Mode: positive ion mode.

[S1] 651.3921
85.027 7 C4H5O2+
95.082 7
97.065 8 C6H9O+
135.117 20 C10H15+
136.120 8
153.125 100
171.137 83 C10H19O2+
172.141 7
189.144 8
239.090 14 C12H15O5+
What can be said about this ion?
C32H59O13+; most likely C32H58O13 as [M+H]+. No structure assigned. This scan alone may not settle the call. Observed at 4.8 min.
Candidates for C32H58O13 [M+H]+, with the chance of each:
Rha-Rha-C10-C10, CCCCCCCC(CC(=O)O)OC(=O)CC(CCCCCCC)OC1OC(C)C(O)C(O)C1OC1OC(C)C(O)C(O)C1O 0.44
CCCCCCCC(CC(=O)O)OC(=O)CC(CCCCCCC)OC1OC(C)C(O)C(OC2OC(C)C(O)C(O)C2O)C1O 0.09
other 0.47

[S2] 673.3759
109.066 8 C7H9O+
211.128 23
315.107 42
316.107 17
381.265 54
382.262 26
503.248 20
504.255 10
527.318 28 C26H48NaO9+
673.376 100 C32H58NaO13+ (precursor)
Annotation?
[M+Na]+ of C32H58O13; a weak lead is Rha-Rha-C10-C10, CCCCCCCC(CC(=O)O)OC(=O)CC(CCCCCCC)OC1OC(C)C(O)C(O)C1OC1OC(C)C(O)C(O)C1O or something close to it. Class: Fatty Acyls. Observed at 4.7 min.
Candidates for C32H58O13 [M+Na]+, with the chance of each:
Rha-Rha-C10-C10, CCCCCCCC(CC(=O)O)OC(=O)CC(CCCCCCC)OC1OC(C)C(O)C(O)C1OC1OC(C)C(O)C(O)C1O 0.63
CCCCCCCC(CC(=O)O)OC(=O)CC(CCCCCCC)OC1OC(C)C(O)C(OC2OC(C)C(O)C(O)C2O)C1O 0.06
CCCCCCCC(CC(=O)O)OC(=O)CC(CCCCCCC)OC1(OC2OC(C)C(O)C(O)C2O)COC(C)C(O)C1O 0.05
CCCCCC(C)C(CC(=O)O)OC(=O)CC(OC1OC(C)C(O)C(O)C1OC1OC(C)C(O)C(O)C1O)C(C)CCCCC 0.04
other 0.22

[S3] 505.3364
83.086 7 C6H11+
85.026 14
93.065 8
97.061 6
111.084 12
135.117 25 C10H15+
153.126 100 C10H17O+
154.131 24
171.139 53 C10H19O2+
340.295 7
Which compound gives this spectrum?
Tentative composition C26H49O9+. This scan alone may not settle the call. Observed at 4.8 min.
Candidates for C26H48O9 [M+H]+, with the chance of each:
Rha-C10-C10, CCCCCCCC(CC(=O)O)OC(=O)CC(CCCCCCC)OC1OC(C)C(O)C(O)C1O 0.20
CCCCCCCCCCCC(CC(=O)OC(CCC)CC(=O)O)OC1OC(C)C(O)C(O)C1O 0.03
CCCCCCCCCCCC(CC(=O)O)OC(=O)CC(CCC)OC1OC(C)C(O)C(O)C1O 0.03
other 0.74

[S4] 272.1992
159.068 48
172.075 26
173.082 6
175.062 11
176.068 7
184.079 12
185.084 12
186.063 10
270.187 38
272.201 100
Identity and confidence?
Tentatively 2-Nonylquinolin-4(1h)-One, CCCCCCCCCc1cc(=O)c2ccccc2[nH]1 (C18H25NO, [M+H]+). Observed at 4.7 min.

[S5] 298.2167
158.058 3
159.068 45
160.072 11
172.075 44 C11H10NO+
173.080 10
184.072 7
198.089 3 C13H12NO+
210.093 4
296.199 8
298.216 100 C20H28NO+ (precursor)
Annotation?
[M+H]+ of C20H27NO; a weak lead is CCCCCCCCC=CCc1cc(=O)c2ccccc2[nH]1 or something close to it. Class: Quinolines and derivatives. Observed at 4.7 min.
Candidates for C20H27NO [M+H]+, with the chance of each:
CCCCCCCCC=CCc1cc(=O)c2ccccc2[nH]1 0.52
2-[(E)-dec-1-enyl]-1-methylquinolin-4-one, CCCCCCCCC=Cc1cc(=O)c2ccccc2n1C 0.06
2-octyl-1-prop-1-enylquinolin-4-one, CC=Cn1c(CCCCCCCC)cc(=O)c2ccccc21 0.04
other 0.38

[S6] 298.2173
159.068 50
160.073 6
172.076 43 C11H10NO+
173.081 10
184.075 4 C12H10NO+
185.080 2
186.088 5
198.091 5 C13H12NO+
296.202 3
298.218 100 C20H28NO+ (precursor)
What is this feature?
[M+H]+ of C20H27NO; a weak lead is CCCCCCCCC=CCc1cc(=O)c2ccccc2[nH]1 or something close to it. Class: Quinolines and derivatives. Observed at 4.8 min.
Candidates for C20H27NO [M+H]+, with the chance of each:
CCCCCCCCC=CCc1cc(=O)c2ccccc2[nH]1 0.53
2-[(E)-dec-1-enyl]-1-methylquinolin-4-one, CCCCCCCCC=Cc1cc(=O)c2ccccc2n1C 0.06
2-octyl-1-prop-1-enylquinolin-4-one, CC=Cn1c(CCCCCCCC)cc(=O)c2ccccc21 0.04
other 0.37

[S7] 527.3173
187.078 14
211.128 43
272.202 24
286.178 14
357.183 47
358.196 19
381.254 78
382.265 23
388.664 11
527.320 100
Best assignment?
Composition C26H48NaO9+; not identified further. Observed at 4.6 min.

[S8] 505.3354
107.087 14 C8H11+
109.099 8
135.115 46 C10H15+
153.127 100 C10H17O+
154.132 14
159.065 8 C7H11O4+
171.137 78 C10H19O2+
173.145 9
228.974 7
302.154 6
Annotation?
Likely Rha-C10-C10, CCCCCCCC(CC(=O)O)OC(=O)CC(CCCCCCC)OC1OC(C)C(O)C(O)C1O or a close isomer (C26H48O9, [M+H]+). Class: Fatty Acyls. Observed at 4.8 min.
Candidates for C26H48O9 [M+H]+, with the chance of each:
Rha-C10-C10, CCCCCCCC(CC(=O)O)OC(=O)CC(CCCCCCC)OC1OC(C)C(O)C(O)C1O 0.76
other 0.24

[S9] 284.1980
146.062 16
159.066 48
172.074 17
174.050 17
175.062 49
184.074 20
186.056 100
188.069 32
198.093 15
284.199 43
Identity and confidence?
Probably not a sample metabolite as such: calcium adduct ion, CaC13H30N3O+. Observed at 4.7 min.

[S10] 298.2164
158.062 4 C10H8NO+
159.068 44
160.072 9
172.076 53 C11H10NO+
173.082 11
184.075 4 C12H10NO+
186.090 5 C12H12NO+
198.091 3 C13H12NO+
296.198 9
298.217 100 C20H28NO+ (precursor)
Best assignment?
[M+H]+ of C20H27NO; a weak lead is CCCCCCCCC=CCc1cc(=O)c2ccccc2[nH]1 or something close to it. Class: Quinolines and derivatives. Observed at 4.7 min.
Candidates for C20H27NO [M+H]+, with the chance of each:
CCCCCCCCC=CCc1cc(=O)c2ccccc2[nH]1 0.51
2-[(E)-dec-1-enyl]-1-methylquinolin-4-one, CCCCCCCCC=Cc1cc(=O)c2ccccc2n1C 0.06
2-octyl-1-prop-1-enylquinolin-4-one, CC=Cn1c(CCCCCCCC)cc(=O)c2ccccc21 0.04
other 0.39

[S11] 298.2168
159.068 50
160.072 10
172.076 50 C11H10NO+
173.082 8
184.075 6 C12H10NO+
186.093 6 C12H12NO+
198.090 5 C13H12NO+
210.092 4
296.201 23
298.218 100 C20H28NO+ (precursor)
Annotation?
[M+H]+ of C20H27NO; a weak lead is CCCCCCCCC=CCc1cc(=O)c2ccccc2[nH]1 or something close to it. Class: Quinolines and derivatives. Observed at 4.8 min.
Candidates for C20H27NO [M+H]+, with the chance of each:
CCCCCCCCC=CCc1cc(=O)c2ccccc2[nH]1 0.51
2-[(E)-dec-1-enyl]-1-methylquinolin-4-one, CCCCCCCCC=Cc1cc(=O)c2ccccc2n1C 0.06
2-octyl-1-prop-1-enylquinolin-4-one, CC=Cn1c(CCCCCCCC)cc(=O)c2ccccc21 0.04
other 0.39

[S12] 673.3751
211.130 14
315.103 59
333.106 20
357.194 13 C18H29O7+
381.260 70
382.263 25
503.241 21 C22H40NaO11+
527.310 13 C24H47O12+
528.324 14
673.377 100 C32H58NaO13+ (precursor)
Annotation?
Tentative composition C32H58NaO13+. Observed at 4.7 min.
Candidates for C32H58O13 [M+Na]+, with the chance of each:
Rha-Rha-C10-C10, CCCCCCCC(CC(=O)O)OC(=O)CC(CCCCCCC)OC1OC(C)C(O)C(O)C1OC1OC(C)C(O)C(O)C1O 0.38
CCCCCCCC(CC(=O)O)OC(=O)CC(CCCCCCC)OC1OC(C)C(O)C(OC2OC(C)C(O)C(O)C2O)C1O 0.03
other 0.59

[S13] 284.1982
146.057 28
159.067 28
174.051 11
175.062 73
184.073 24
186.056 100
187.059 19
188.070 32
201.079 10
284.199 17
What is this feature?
Probably not a sample metabolite as such: calcium adduct ion, CaC13H30N3O+. Observed at 4.7 min.

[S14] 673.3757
211.131 27
288.190 10
315.102 63
333.112 20
381.264 98
382.270 11
469.775 8
503.242 18 C22H40NaO11+
527.325 21
673.380 100 C32H58NaO13+ (precursor)
Which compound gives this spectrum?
[M+Na]+ of C32H58O13; a weak lead is Rha-Rha-C10-C10, CCCCCCCC(CC(=O)O)OC(=O)CC(CCCCCCC)OC1OC(C)C(O)C(O)C1OC1OC(C)C(O)C(O)C1O or something close to it. Class: Fatty Acyls. Observed at 4.7 min.
Candidates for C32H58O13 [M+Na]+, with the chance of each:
Rha-Rha-C10-C10, CCCCCCCC(CC(=O)O)OC(=O)CC(CCCCCCC)OC1OC(C)C(O)C(O)C1OC1OC(C)C(O)C(O)C1O 0.62
CCCCCCCC(CC(=O)O)OC(=O)CC(CCCCCCC)OC1OC(C)C(O)C(OC2OC(C)C(O)C(O)C2O)C1O 0.06
CCCCCCCC(CC(=O)O)OC(=O)CC(CCCCCCC)OC1(OC2OC(C)C(O)C(O)C2O)COC(C)C(O)C1O 0.05
CCCCCC(C)C(CC(=O)O)OC(=O)CC(OC1OC(C)C(O)C(O)C1OC1OC(C)C(O)C(O)C1O)C(C)CCCCC 0.04
other 0.23

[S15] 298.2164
145.049 4
159.069 60
160.070 5
172.076 41 C11H10NO+
173.081 17
184.075 11 C12H10NO+
198.093 6 C13H12NO+
212.105 4 C14H14NO+ (loss of C6H14)
296.198 6
298.217 100 C20H28NO+ (precursor)
What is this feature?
[M+H]+ of C20H27NO; a weak lead is CCCCCCCCC=CCc1cc(=O)c2ccccc2[nH]1 or something close to it. Observed at 4.7 min.
Candidates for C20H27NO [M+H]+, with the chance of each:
CCCCCCCCC=CCc1cc(=O)c2ccccc2[nH]1 0.51
2-[(E)-dec-1-enyl]-1-methylquinolin-4-one, CCCCCCCCC=Cc1cc(=O)c2ccccc2n1C 0.06
2-octyl-1-prop-1-enylquinolin-4-one, CC=Cn1c(CCCCCCCC)cc(=O)c2ccccc21 0.04
other 0.39

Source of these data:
Source: Pseudomonas aeruginosa
Instrument: microTOF LC
Strain: PA14
Genotype: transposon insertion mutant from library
Extract: ethyl acetate/methanol
Dataset: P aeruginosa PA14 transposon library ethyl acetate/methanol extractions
